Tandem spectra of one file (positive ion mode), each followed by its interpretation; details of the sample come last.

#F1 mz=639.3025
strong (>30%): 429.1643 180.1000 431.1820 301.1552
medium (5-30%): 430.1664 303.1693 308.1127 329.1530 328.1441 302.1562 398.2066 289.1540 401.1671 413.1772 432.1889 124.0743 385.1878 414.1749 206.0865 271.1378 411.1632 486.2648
Best ion formula, uncertain: C33H43N4O9+. Estimated probability 0.65. Elutes at 4.9 min.

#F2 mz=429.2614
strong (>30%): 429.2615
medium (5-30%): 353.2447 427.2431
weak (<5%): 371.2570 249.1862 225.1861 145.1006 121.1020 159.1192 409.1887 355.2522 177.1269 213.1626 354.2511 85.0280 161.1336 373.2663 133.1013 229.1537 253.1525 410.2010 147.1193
The ion is C24H38NaO5+. Elutes at 5.0 min.

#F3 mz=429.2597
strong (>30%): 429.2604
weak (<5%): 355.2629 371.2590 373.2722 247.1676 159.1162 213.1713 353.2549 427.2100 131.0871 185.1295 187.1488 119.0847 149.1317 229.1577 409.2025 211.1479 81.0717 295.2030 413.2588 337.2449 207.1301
The ion is C24H38NaO5+. This scan alone may not settle the call. Elutes at 5.3 min.

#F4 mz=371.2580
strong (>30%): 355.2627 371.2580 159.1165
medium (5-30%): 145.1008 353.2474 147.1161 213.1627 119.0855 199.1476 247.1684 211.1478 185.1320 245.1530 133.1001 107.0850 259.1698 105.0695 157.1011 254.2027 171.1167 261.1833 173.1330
The ion is C24H35O3+. May be an in-source fragment. Estimated probability 1.00. Elutes at 5.3 min.

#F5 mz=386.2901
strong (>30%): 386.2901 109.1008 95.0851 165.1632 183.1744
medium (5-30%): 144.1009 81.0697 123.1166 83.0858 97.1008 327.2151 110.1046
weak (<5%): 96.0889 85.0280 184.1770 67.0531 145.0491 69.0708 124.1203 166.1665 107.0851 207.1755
Likely formula C21H39NO5 ([M+H]+, ion C21H40NO5+). Estimated probability 0.85. Elutes at 5.4 min.

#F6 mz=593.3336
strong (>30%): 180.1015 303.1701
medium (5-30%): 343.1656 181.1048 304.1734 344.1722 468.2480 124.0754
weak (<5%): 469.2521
[M+H]+ of C33H44N4O6; best candidate, uncertain: Urobilinogen, CCC1=C(C)C(Cc2[nH]c(Cc3[nH]c(CC4NC(=O)C(C)=C4CC)c(C)c3CCC(=O)O)c(CCC(=O)O)c2C)NC1=O. Estimated probability 0.65. Elutes at 5.5 min.
Structure candidates for C33H44N4O6 [M+H]+, most likely first: Urobilinogen, CCC1=C(C)C(Cc2[nH]c(Cc3[nH]c(CC4NC(=O)C(C)=C4CC)c(C)c3CCC(=O)O)c(CCC(=O)O)c2C)NC1=O, p=65%; CCC1=C(C)C(Cc2[nH]c(Cc3[nH]c(CC4NC(=O)C(CC)=C4C)c(C)c3CCC(=O)O)c(CCC(=O)O)c2C)NC1=O, p=6%; not listed, p=29%

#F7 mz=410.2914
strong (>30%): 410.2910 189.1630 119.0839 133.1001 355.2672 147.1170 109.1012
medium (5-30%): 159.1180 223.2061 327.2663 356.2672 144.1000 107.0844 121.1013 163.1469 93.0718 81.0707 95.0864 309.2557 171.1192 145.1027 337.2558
The ion is C23H40NO5+. This scan alone may not settle the call. Elutes at 5.5 min.

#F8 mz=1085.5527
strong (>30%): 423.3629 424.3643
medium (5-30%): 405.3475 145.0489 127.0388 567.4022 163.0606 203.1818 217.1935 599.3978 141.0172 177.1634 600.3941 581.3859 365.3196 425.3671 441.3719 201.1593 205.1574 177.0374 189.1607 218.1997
[M+H]+ of C54H84O22; a weak lead is CC1=C(O)C(=O)CC(OC2CC(C)(C)CC3C4=CCC5C6(C)CCC(OC7OC(C(=O)O)C(O)C(O)C7OC7OC(CO)C(O)C(O)C7OC7OC(CO)C(O)C(O)C7O)C(C)(CO)C6CCC5(C)C4(C)CCC23C)O1 or something close to it. Estimated probability 0.69. Elutes at 5.6 min.
Structure candidates for C54H84O22 [M+H]+, most likely first: CC1=C(O)C(=O)CC(OC2CC(C)(C)CC3C4=CCC5C6(C)CCC(OC7OC(C(=O)O)C(O)C(O)C7OC7OC(CO)C(O)C(O)C7OC7OC(CO)C(O)C(O)C7O)C(C)(CO)C6CCC5(C)C4(C)CCC23C)O1, p=69%; CC1=C(O)C(=O)CC(OC23CCC(C)(C)CC2C2=CCC4C5(C)CCC(OC6OC(C(=O)O)C(O)C(O)C6OC6OC(CO)C(O)C(O)C6OC6OC(CO)C(O)C(O)C6O)C(C)(CO)C5CCC4(C)C2(C)CC3C)O1, p=7%; not listed, p=24%

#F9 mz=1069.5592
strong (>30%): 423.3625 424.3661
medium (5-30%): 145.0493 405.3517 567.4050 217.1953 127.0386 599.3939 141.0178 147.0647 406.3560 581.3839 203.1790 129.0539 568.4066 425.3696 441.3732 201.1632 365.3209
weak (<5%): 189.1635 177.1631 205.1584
Likely Soyasaponin bg, CC1=C(O)C(=O)CC(OC2CC(C)(C)CC3C4=CCC5C6(C)CCC(OC7OC(C(=O)O)C(O)C(O)C7OC7OC(CO)C(O)C(O)C7OC7OC(C)C(O)C(O)C7O)C(C)(CO)C6CCC5(C)C4(C)CCC23C)O1 or a close isomer (C54H84O21, [M+H]+). Estimated probability 0.72. Elutes at 5.7 min.
Structure candidates for C54H84O21 [M+H]+, most likely first: Soyasaponin bg, CC1=C(O)C(=O)CC(OC2CC(C)(C)CC3C4=CCC5C6(C)CCC(OC7OC(C(=O)O)C(O)C(O)C7OC7OC(CO)C(O)C(O)C7OC7OC(C)C(O)C(O)C7O)C(C)(CO)C6CCC5(C)C4(C)CCC23C)O1, p=72%; not listed, p=28%

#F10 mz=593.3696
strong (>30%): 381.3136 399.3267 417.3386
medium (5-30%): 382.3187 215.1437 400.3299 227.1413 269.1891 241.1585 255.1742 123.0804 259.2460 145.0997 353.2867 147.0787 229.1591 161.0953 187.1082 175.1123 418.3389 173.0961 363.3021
The ion is C33H53O9+. This scan alone may not settle the call. Elutes at 6.0 min.

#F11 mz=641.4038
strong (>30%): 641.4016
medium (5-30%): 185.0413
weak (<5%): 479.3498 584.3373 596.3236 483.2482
Best ion formula, uncertain: C36H58NaO8+. Estimated probability 0.62. Elutes at 6.4 min.
Structure candidates for C36H58O8 [M+Na]+, most likely first: CC1(C)CCC2(C(=O)OC3OC(CO)C(O)C(O)C3O)CCC3(C)C(=CCC4C5(C)CCC(O)C(C)(C)C5CCC43C)C2C1, p=33%; Clavaric acid, CC(CCC(O)C(C)(C)O)C1CCC2(C)C3=C(CCC12C)C1(C)CC(OC(=O)CC(C)(O)CC(=O)O)C(=O)C(C)(C)C1CC3, p=6%; CC1CCC2(C(=O)OC3OC(CO)C(O)C(O)C3O)CCC3(C)C(=CCC4C5(C)CCCC(C)(C)C5CCC43C)C2C1(C)O, p=4%; not listed, p=57%

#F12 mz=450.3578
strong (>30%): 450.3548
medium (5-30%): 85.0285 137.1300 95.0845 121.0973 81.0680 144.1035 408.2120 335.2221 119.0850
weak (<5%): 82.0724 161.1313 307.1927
The ion is C27H48NO4+. Elutes at 6.7 min.

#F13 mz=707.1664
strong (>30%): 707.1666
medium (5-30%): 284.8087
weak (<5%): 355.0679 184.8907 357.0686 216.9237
Likely siloxane background ion. This scan alone may not settle the call. Estimated probability 0.93. Elutes at 9.6 min.

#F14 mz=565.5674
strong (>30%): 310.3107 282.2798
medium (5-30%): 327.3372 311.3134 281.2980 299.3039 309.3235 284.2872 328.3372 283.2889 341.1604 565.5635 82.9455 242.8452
Best ion formula, uncertain: C36H73N2O2+. This spectrum alone may not be enough to confirm it. Elutes at 9.8 min.

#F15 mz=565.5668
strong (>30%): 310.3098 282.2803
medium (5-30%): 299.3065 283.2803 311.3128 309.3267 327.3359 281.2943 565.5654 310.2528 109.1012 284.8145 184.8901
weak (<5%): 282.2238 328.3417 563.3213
Best ion formula, uncertain: C36H73N2O2+. This spectrum alone may not be enough to confirm it. Elutes at 9.8 min.

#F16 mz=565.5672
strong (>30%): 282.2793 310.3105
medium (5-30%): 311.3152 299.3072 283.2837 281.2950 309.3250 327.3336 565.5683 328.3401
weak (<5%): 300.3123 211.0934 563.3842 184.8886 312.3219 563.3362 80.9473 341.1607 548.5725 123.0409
Best ion formula, uncertain: C36H73N2O2+. This spectrum alone may not be enough to confirm it. Estimated probability 0.83. Elutes at 9.9 min.
Structure candidates for C36H72N2O2 [M+H]+, most likely first: N-[2-(hexadecanoylamino)ethyl]octadecanamide, CCCCCCCCCCCCCCCCCC(=O)NCCNC(=O)CCCCCCCCCCCCCCC, p=11%; CCCCCCCCCCCCCCCC(=O)NCCN(CC)C(=O)CCCCCCCCCCCCCCC (in silico), p=5%; not listed, p=84%

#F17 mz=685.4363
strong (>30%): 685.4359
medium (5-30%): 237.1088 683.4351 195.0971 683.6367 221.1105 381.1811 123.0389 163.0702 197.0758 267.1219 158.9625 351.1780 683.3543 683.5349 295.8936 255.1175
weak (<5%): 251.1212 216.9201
Best ion formula, uncertain: C42H63NaO4P+. Another ion of the same compound would help confirm this. Elutes at 11.0 min.

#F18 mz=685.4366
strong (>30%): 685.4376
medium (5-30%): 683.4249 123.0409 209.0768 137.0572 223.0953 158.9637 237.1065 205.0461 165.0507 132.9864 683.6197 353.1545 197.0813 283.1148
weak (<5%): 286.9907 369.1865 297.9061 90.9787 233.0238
The ion is C42H63NaO4P+. Another ion of the same compound would help confirm this. Elutes at 11.2 min.

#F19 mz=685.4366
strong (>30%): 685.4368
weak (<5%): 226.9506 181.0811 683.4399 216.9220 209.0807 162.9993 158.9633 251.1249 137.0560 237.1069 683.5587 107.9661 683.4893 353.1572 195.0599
Best ion formula, uncertain: C42H63NaO4P+. This scan alone may not settle the call. Elutes at 11.3 min.

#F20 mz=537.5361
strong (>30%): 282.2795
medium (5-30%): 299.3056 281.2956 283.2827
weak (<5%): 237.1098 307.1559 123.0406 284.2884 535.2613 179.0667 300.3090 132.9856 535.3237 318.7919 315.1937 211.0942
Likely formula C34H68N2O2 ([M+H]+, ion C34H69N2O2+). This scan alone may not settle the call. Estimated probability 0.73. Elutes at 11.5 min.
Structure candidates for C34H68N2O2 [M+H]+, most likely first: N-[2-(hexadecanoylamino)ethyl]hexadecanamide, CCCCCCCCCCCCCCCC(=O)NCCNC(=O)CCCCCCCCCCCCCCC, p=32%; 2-hexyl-N-[2-(2-hexyldecanoylamino)ethyl]decanamide, CCCCCCCCC(CCCCCC)C(=O)NCCNC(=O)C(CCCCCC)CCCCCCCC, p=5%; not listed, p=63%

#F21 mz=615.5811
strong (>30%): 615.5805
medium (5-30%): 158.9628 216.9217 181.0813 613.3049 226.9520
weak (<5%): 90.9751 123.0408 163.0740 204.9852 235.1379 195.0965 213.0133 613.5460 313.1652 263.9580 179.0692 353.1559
Likely inorganic or metal-containing ion. This scan alone may not settle the call. Estimated probability 0.78. Elutes at 11.9 min.

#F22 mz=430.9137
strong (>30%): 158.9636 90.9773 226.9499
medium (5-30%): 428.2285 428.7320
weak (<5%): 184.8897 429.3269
Reads as salt cluster ion (C6H6O12Na7+). Estimated probability 0.84. Elutes at 12.1 min.

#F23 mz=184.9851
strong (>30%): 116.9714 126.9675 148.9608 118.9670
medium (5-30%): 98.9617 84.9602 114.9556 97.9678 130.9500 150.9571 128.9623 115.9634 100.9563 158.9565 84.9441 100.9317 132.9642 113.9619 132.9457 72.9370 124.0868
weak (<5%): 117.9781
Likely inorganic or metal-containing ion. Estimated probability 0.80. Elutes at 12.3 min.

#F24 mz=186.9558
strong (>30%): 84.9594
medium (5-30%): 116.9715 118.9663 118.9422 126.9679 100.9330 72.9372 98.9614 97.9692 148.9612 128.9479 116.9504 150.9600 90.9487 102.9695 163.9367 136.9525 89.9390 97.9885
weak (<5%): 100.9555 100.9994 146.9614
Likely inorganic or metal-containing ion. Estimated probability 0.80. Elutes at 12.4 min.

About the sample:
Source: Acinonyx jubatus
Acquired on: maXis
Study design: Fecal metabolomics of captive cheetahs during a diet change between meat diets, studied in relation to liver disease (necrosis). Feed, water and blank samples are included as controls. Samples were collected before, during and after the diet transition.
Method: C18 positive ESI maXis
Treatment: diet change to new meat diet
Health: healthy
Time: DAY 22
Material: feces
Project: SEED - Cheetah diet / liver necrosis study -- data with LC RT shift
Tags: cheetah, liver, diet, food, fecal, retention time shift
